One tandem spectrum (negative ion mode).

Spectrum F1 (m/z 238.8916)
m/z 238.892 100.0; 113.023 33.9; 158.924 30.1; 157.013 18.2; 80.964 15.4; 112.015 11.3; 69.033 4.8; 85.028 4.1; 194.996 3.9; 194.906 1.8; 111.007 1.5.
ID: Neutral losses: HPO3 to 158.924. No confident formula. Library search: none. tR 68 s. CE 30.

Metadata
Species: Mus musculus
Mass spectrometer: Thermo Q Exactive Orbitrap
Strain: C57BL/6
Time: day 21 after surgery
Method: negative mode
Treatment: sham surgery
Material: kidney
Sample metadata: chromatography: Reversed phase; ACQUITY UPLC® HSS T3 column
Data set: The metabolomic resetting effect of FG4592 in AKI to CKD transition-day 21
